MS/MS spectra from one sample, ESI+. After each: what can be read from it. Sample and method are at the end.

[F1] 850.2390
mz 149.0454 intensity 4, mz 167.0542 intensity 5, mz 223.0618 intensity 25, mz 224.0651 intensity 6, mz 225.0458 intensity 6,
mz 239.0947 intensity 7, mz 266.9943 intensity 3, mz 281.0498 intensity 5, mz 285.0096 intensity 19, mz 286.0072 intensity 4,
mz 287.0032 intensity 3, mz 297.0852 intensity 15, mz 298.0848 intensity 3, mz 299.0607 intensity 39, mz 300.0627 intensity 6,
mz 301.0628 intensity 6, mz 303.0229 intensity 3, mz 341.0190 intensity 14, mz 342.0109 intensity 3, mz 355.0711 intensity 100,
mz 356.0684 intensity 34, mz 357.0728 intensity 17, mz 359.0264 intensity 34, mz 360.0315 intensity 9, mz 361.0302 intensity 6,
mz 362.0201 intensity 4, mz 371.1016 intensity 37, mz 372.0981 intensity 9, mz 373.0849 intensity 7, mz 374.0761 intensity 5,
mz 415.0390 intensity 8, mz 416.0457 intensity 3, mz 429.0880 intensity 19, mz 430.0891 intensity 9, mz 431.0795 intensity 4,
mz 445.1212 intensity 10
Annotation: Likely siloxane background ion. Retention time: 14.3 min.

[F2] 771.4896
mz 137.0577 intensity 15, mz 175.1507 intensity 11, mz 179.1424 intensity 12 [C12H19O+], mz 181.0872 intensity 14, mz 182.0573 intensity 11 [C5H13NO4P+],
mz 184.0728 intensity 100 [C5H15NO4P+], mz 195.0012 intensity 25, mz 277.1800 intensity 11, mz 289.7932 intensity 12, mz 301.2571 intensity 30,
mz 319.2546 intensity 13, mz 335.2691 intensity 11, mz 363.1307 intensity 11, mz 364.3195 intensity 39 [C23H42NO2+], mz 471.3243 intensity 11,
mz 493.2787 intensity 87, mz 494.2726 intensity 30, mz 519.2938 intensity 44, mz 520.3066 intensity 38, mz 575.4997 intensity 14,
mz 711.4716 intensity 11 [C38H68N2O8P+ (C2H4O2 lost)], mz 769.5424 intensity 22
Annotation: Tentatively the lipid PS 34:5 (C40H68NO10P, [M+NH4]+). Retention time: 12.6 min.

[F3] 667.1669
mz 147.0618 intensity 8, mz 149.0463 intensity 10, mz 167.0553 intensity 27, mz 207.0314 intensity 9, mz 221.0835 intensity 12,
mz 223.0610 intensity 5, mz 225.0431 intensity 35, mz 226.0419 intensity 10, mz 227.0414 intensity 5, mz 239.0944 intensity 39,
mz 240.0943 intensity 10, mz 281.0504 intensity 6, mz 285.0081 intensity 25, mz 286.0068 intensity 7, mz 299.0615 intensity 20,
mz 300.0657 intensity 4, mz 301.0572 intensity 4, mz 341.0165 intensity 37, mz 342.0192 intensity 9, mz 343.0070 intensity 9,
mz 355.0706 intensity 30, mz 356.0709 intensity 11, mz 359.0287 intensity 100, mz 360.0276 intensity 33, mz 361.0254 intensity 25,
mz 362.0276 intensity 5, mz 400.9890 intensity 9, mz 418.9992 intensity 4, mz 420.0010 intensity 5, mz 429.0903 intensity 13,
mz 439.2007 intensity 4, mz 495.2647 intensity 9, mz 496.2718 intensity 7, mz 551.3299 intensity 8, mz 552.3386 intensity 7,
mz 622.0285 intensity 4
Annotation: Likely siloxane background ion. Retention time: 12.6 min.

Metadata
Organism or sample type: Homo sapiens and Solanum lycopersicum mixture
Mass spectrometer: maXis
Sample metadata: extract: 70/30 methanol/water, SPE Oasis HLB; serum percent: 20; material: mixture of human serum (NIST SRM 1950), human fecal extracts and tomato seedling extract
Dataset: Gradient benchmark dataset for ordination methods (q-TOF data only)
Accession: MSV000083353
